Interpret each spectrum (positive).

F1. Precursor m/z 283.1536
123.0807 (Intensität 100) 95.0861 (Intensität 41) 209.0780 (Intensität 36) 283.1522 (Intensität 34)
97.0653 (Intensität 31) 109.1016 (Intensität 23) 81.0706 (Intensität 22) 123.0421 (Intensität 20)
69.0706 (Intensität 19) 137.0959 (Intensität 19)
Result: Precursor loses C6H10O4 to 137.0959. Fragments: 109.1016 C8H13+, 97.0653 C6H9O+, 95.0861 C7H11+. Likely formula C15H22O5 ([M+H]+, ion C15H23O5+). Elutes at 413 s.
Ranked candidates for C15H22O5 [M+H]+: artemisinin, CC1CCC2C(C)C(=O)OC3OC4(C)CCC1C32OO4 (0.34); CC(C=CC1(O)C2(C)COC1(C)CC(O)C2)=CC(=O)O (0.09); CC1CCC23OOC(C)(O2)C2OC3(C1)C(C)C(=O)C2C (0.05); other (0.52)

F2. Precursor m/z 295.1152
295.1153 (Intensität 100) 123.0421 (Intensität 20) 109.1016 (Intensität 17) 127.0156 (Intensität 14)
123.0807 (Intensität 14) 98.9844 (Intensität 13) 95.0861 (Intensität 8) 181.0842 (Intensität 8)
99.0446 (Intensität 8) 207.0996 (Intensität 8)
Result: Tentative composition C13H20NaO6+. Elutes at 416 s.

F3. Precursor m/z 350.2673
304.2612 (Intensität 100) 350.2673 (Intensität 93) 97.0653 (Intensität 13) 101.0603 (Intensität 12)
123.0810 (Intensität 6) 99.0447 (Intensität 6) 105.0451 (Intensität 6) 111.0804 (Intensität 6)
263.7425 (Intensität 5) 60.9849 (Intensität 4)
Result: Fragments with one fitting formula: 111.0804 C7H11O+, 105.0451 C6H5N2+, 101.0603 C5H9O2+, 99.0447 C5H7O2+, 97.0653 C6H9O+. Elutes at 424 s.

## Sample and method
Acquired on: Q Exactive
Sample: run type: blank; method: C18 RP-UHPLC, positive LC-MS/MS, Q Exactive
Study: SEED - Hyperbaric Follow-Up Nov 2020
Repository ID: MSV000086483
